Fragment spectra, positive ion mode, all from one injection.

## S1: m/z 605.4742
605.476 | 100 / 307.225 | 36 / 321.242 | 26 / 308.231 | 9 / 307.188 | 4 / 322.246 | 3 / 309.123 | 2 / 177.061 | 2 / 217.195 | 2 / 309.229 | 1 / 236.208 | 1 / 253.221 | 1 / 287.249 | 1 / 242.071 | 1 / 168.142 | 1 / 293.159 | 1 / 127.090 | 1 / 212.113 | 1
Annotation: Tentative composition C35H66NaO6+. A better scan would help confirm this. Confidence 0.69. Observed at 560 s.
Peak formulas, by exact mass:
m/z 217.195 C16H25+
m/z 307.188 C16H28NaO4+
m/z 307.225 C17H32NaO3+
m/z 321.242 C20H33O3+
m/z 605.476 C35H66NaO6+ precursor

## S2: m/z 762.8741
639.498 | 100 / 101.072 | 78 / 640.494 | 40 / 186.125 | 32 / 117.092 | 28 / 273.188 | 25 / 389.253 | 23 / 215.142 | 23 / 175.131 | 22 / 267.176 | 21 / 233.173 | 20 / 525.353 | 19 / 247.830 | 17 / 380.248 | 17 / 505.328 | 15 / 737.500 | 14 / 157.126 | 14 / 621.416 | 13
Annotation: No confident match or formula. Observed at 703 s.

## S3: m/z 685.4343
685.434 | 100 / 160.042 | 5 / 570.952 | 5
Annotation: Ion C42H63NaO4P+, likely [M+Na]+ of C42H63O4P; structure open. This ion alone may not settle the call. Confidence 0.75. Observed at 697 s.

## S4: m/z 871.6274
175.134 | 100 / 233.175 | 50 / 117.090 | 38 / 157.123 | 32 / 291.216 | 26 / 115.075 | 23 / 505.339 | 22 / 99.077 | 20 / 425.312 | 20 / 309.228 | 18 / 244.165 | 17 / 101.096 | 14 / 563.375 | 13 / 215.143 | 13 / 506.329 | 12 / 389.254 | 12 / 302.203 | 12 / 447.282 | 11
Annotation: Fragments with one fitting formula: 115.075 C6H11O2+, 101.096 C6H13O+. Observed at 617 s.

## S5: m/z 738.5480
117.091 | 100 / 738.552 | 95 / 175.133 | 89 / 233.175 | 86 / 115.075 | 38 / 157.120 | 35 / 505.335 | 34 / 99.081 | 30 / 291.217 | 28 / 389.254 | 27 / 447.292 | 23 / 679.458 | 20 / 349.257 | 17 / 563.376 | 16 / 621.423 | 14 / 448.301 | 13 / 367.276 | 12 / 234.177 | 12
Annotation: Probably HexCer 34:1;O3, C40H77NO9, as [M+Na]+. This ion alone may not settle the call. Confidence 0.76. Observed at 621 s.
Peak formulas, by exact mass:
m/z 99.081 C6H11O+
m/z 115.075 C6H11O2+
m/z 117.091 C6H13O2+
m/z 175.133 C9H19O3+
m/z 233.175 C12H25O4+
m/z 291.217 C15H31O5+
m/z 349.257 C18H37O6+
m/z 389.254 C20H37O7+
m/z 447.292 C21H44NaO8+
m/z 448.301 C24H43NNaO5+
m/z 738.552 C40H77NNaO9+ precursor

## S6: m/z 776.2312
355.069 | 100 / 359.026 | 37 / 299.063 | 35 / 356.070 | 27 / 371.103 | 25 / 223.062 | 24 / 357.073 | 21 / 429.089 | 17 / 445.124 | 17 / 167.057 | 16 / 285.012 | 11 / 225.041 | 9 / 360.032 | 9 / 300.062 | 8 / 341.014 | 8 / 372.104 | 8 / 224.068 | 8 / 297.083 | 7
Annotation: Reads as siloxane background ion. Confidence 0.95. Observed at 613 s.

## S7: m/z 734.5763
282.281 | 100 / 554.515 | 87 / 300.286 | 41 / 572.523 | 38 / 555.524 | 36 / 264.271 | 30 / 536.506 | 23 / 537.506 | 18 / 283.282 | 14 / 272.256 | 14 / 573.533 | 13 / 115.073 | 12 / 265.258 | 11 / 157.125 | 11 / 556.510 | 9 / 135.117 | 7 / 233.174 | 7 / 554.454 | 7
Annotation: Composition C40H80NO10+; not identified further. Observed at 587 s.

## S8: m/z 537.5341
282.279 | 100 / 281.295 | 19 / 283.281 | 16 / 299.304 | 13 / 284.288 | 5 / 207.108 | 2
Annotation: Ion C34H69N2O2+, likely [M+H]+ of C34H68N2O2; structure open. A better scan would help confirm this. Confidence 0.93. Observed at 613 s.
Chance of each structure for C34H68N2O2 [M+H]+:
N-[2-(hexadecanoylamino)ethyl]hexadecanamide, CCCCCCCCCCCCCCCC(=O)NCCNC(=O)CCCCCCCCCCCCCCC: 0.45
something else: 0.55
Peak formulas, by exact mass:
m/z 281.295 C18H37N2+
m/z 282.279 C18H36NO+

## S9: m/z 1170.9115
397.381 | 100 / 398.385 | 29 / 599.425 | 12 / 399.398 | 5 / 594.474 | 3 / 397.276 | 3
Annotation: Tentative composition C70H124NO12+. This ion alone may not settle the call. Confidence 0.74. Observed at 570 s.
Peak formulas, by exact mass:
m/z 397.381 C29H49+
m/z 399.398 C29H51+

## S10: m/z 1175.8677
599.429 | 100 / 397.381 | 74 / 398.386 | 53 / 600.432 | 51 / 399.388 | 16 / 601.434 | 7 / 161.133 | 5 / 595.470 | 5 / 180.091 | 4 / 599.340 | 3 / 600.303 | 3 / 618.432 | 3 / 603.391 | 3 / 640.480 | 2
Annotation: Tentative composition C70H120NaO12+. Much of the strong signal is not assigned to this ion. Observed at 571 s.

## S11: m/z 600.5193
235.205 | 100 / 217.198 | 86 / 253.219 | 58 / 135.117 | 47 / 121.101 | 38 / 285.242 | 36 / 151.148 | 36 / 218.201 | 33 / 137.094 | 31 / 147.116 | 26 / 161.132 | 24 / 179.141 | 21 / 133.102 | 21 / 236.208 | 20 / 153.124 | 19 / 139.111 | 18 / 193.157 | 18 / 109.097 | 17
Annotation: Composition C35H70NO6+; not identified further. A better scan would help confirm this. Observed at 559 s.

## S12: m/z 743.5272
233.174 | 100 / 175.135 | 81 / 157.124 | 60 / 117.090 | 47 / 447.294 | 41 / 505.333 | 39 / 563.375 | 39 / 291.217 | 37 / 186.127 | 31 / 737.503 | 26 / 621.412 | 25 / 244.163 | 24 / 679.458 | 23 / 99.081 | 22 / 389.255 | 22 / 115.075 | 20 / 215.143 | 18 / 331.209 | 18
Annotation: Fragments with one fitting formula: 115.075 C6H11O2+, 99.081 C6H11O+. Observed at 642 s.

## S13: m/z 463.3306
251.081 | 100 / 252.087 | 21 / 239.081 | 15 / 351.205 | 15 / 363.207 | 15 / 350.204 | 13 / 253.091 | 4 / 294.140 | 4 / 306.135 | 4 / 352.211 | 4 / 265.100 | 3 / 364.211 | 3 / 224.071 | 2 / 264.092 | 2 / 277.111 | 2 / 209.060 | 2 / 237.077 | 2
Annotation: Tentatively 1,4-bis(octylamino)anthracene-9,10-dione, CCCCCCCCNc1ccc(NCCCCCCCC)c2c1C(=O)c1ccccc1C2=O or a related isomer (C30H42N2O2, [M+H]+). Class: Anthracenes. Confidence 0.52. Observed at 640 s.
Chance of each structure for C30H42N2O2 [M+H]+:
1,4-bis(octylamino)anthracene-9,10-dione, CCCCCCCCNc1ccc(NCCCCCCCC)c2c1C(=O)c1ccccc1C2=O: 0.26
1,4-bis(2-ethylhexylamino)anthracene-9,10-dione, CCCCC(CC)CNc1ccc(NCC(CC)CCCC)c2c1C(=O)c1ccccc1C2=O: 0.26
something else: 0.48
Peak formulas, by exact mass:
m/z 239.081 C14H11N2O2+
m/z 251.081 C15H11N2O2+
m/z 351.205 C22H27N2O2+
m/z 363.207 C23H27N2O2+

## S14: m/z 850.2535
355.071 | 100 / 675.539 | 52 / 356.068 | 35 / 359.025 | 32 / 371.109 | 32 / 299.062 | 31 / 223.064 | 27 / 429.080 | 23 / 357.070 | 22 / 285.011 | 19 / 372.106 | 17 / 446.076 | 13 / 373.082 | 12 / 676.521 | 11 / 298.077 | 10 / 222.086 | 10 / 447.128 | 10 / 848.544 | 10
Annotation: Reads as siloxane background ion. A better scan would help confirm this. Confidence 0.91. Observed at 643 s.

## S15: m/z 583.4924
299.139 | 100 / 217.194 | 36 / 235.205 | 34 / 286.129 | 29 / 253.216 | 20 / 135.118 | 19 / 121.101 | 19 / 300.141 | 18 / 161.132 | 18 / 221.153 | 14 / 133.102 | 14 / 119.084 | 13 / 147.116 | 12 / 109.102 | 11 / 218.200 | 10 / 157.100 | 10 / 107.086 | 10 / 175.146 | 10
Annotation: Composition C35H67O6+; not identified further. This ion alone may not settle the call. Confidence 0.91. Observed at 560 s.
Peak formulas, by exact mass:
m/z 107.086 C8H11+
m/z 109.102 C8H13+
m/z 121.101 C9H13+
m/z 133.102 C10H13+
m/z 135.118 C10H15+
m/z 147.116 C11H15+
m/z 157.100 C12H13+
m/z 161.132 C12H17+
m/z 217.194 C16H25+
m/z 221.153 C14H21O2+
m/z 235.205 C16H27O+
m/z 253.216 C16H29O2+

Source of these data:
Organism or sample type: Mus musculus
Mass spectrometer: maXis
Preparation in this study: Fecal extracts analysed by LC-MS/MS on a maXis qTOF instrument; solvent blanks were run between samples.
Method: maXis qTOF, LC-MS/MS
Material: feces
Treatment: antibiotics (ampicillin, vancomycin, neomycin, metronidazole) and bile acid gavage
Time: 48 hours
Data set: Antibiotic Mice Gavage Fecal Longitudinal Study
